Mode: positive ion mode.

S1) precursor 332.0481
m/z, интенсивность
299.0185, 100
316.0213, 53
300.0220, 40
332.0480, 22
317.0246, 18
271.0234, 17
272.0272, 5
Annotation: [M+H]+ of C16H10O8; a weak lead is 3,4'-Di-O-methylellagic acid, COc1cc2c(=O)oc3c(OC)c(O)cc4c(=O)oc(c1O)c2c34 or something close to it. The selected precursor is its M+1 isotope peak. Estimated probability 0.51. RT = 121 s

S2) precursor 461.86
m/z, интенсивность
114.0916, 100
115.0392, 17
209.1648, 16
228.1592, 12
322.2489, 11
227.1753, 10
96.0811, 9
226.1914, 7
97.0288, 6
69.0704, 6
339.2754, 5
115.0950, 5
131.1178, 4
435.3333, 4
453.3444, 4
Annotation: Small ions: 115.0392 C5H7O3+, 97.0288 C5H5O2+, 96.0811 C6H10N+, 69.0704 C5H9+. RT = 121 s

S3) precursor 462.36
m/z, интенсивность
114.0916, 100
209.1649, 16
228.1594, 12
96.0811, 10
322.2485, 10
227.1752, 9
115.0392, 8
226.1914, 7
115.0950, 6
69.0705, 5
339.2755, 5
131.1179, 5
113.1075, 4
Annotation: Small ions: 115.0392 C5H7O3+, 96.0811 C6H10N+. RT = 122 s

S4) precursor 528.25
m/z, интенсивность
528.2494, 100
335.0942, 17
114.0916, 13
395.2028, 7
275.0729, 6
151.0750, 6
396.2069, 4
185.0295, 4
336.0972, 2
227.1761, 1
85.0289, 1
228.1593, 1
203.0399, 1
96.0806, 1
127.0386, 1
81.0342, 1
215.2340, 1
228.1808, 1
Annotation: Small ions: 96.0806 C6H10N+, 85.0289 C4H5O2+. RT = 124 s

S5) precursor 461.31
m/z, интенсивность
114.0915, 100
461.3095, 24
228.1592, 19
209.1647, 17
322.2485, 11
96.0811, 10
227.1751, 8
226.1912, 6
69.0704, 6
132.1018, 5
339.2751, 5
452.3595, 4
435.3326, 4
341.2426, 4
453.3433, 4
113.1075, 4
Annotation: Small ions: 96.0811 C6H10N+, 69.0704 C5H9+. RT = 131 s

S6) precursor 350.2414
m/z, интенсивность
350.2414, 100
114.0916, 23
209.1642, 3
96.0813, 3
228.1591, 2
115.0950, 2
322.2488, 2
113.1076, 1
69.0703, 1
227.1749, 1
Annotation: Small ions: 113.1076 C6H13N2+, 96.0813 C6H10N+, 69.0703 C5H9+. RT = 133 s

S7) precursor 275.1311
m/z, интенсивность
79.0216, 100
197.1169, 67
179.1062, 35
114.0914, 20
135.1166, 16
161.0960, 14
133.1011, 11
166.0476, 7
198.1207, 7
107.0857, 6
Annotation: Small ions: 107.0857 C8H11+. RT = 133 s

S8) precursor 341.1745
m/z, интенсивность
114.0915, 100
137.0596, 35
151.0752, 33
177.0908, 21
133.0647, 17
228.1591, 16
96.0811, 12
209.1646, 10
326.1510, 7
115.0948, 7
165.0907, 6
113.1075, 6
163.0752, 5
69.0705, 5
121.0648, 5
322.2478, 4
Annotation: Small ions: 113.1075 C6H13N2+, 96.0811 C6H10N+. RT = 148 s

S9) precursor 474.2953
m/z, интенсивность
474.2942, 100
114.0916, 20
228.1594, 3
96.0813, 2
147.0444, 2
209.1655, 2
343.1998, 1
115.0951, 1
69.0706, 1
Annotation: Small ions: 96.0813 C6H10N+, 69.0706 C5H9+. RT = 162 s

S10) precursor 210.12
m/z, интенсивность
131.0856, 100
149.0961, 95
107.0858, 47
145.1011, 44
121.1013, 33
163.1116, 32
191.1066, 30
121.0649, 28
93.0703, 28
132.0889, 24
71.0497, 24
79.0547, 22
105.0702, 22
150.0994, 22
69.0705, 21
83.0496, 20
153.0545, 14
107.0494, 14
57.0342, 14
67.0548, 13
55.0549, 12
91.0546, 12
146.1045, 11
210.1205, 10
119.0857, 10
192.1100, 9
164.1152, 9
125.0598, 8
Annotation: [M+H-H2O]+ of C12H18O4; a weak lead is 12-hydroxyjasmonic acid, O=C(O)CC1CCC(=O)C1CC=CCCO or something close to it. The selected precursor is its M+1 isotope peak. Estimated probability 0.60. RT = 165 s

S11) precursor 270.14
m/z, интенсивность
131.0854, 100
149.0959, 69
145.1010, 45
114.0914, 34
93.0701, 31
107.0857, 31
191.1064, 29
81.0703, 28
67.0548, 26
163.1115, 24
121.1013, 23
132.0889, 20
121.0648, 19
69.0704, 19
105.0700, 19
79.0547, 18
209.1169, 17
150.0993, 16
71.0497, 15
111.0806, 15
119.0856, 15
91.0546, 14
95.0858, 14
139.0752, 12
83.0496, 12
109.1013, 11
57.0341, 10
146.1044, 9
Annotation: Small ions: 69.0704 C5H9+, 67.0548 C5H7+, 57.0341 C3H5O+. RT = 166 s

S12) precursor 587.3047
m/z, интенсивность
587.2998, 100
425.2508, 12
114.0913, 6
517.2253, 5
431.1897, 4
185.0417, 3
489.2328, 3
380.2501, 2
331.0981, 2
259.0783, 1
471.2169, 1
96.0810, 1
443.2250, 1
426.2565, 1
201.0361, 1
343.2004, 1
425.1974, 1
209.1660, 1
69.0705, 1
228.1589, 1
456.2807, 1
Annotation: Small ions: 96.0810 C6H10N+, 69.0705 C5H9+. RT = 167 s

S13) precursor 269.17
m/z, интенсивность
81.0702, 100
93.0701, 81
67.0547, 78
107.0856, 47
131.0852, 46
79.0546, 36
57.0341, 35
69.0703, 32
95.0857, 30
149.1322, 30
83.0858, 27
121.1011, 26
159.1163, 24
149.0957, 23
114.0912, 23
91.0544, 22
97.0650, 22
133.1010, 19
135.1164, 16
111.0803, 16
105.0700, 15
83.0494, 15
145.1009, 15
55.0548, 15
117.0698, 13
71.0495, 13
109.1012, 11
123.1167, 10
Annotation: Small ions: 109.1012 C8H13+, 107.0856 C8H11+, 105.0700 C8H9+, 95.0857 C7H11+, 93.0701 C7H9+, 91.0544 C7H7+, 83.0858 C6H11+, 81.0702 C6H9+, 79.0546 C6H7+, 71.0495 C4H7O+, 69.0703 C5H9+, 67.0547 C5H7+, 57.0341 C3H5O+, 55.0548 C4H7+. Possible markers: 91.0544 (benzyl or tropylium). RT = 168 s

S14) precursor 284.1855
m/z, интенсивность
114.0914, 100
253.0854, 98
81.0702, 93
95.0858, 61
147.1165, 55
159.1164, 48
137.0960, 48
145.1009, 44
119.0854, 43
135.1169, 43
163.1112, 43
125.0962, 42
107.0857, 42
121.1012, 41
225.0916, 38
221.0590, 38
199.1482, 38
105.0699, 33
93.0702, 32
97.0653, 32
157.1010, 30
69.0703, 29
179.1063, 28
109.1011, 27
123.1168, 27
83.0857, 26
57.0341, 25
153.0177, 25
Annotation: Small ions: 119.0854 C9H11+, 109.1011 C8H13+, 107.0857 C8H11+, 105.0699 C8H9+, 97.0653 C6H9O+, 95.0858 C7H11+, 93.0702 C7H9+, 83.0857 C6H11+, 81.0702 C6H9+, 69.0703 C5H9+, 57.0341 C3H5O+. RT = 172 s

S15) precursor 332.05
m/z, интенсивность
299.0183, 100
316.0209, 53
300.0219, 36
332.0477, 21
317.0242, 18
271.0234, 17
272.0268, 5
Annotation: Best ion formula, uncertain: C16H11O8+. The selected precursor is its M+1 isotope peak. Estimated probability 0.65. RT = 173 s

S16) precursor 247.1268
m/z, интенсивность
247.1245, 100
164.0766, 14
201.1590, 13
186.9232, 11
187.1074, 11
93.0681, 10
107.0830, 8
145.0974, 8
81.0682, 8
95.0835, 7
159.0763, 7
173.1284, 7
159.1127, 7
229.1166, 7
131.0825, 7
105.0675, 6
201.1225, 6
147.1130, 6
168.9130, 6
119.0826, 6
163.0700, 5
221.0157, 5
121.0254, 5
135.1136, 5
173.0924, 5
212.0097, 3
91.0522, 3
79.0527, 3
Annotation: Small ions: 159.0763 C6H11N2O3+. RT = 174 s

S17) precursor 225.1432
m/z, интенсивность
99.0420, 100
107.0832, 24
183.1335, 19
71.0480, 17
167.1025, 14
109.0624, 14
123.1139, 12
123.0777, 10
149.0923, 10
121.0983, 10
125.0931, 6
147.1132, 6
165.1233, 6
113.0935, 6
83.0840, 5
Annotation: Small ions: 165.1233 C6H17N2O3+, 149.0923 C5H13N2O3+. RT = 175 s

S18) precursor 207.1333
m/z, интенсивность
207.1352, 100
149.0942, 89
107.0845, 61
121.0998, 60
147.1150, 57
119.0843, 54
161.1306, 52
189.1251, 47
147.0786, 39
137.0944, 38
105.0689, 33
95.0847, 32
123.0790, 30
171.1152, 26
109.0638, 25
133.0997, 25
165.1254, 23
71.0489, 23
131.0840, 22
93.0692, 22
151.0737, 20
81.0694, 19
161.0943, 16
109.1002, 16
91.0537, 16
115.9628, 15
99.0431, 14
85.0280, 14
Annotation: Small ions: 85.0280 C4H5O2+, 81.0694 C6H9+. RT = 176 s

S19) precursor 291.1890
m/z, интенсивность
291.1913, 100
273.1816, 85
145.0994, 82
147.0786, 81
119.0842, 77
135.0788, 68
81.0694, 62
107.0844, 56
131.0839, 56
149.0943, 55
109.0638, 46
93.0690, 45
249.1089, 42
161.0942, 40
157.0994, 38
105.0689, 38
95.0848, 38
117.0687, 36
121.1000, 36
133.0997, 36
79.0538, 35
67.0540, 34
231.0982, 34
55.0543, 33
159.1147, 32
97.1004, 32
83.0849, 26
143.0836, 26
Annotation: Small ions: 97.1004 C7H13+, 95.0848 C7H11+, 83.0849 C6H11+, 81.0694 C6H9+, 79.0538 C6H7+, 67.0540 C5H7+, 55.0543 C4H7+. RT = 176 s

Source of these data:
Source: Euphorbiaceae
MS platform: Q-Exactive Plus
Preparation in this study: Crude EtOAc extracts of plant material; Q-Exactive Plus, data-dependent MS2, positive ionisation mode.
Extract: ethyl acetate
Material: plant crude extract
Setting: New Caledonia
Method: Q-Exactive Plus, ddMS2, positive mode
Dataset: New Caledonian Euphorbiaceae part1
Tags: euphorbiaceae, new-caledonia
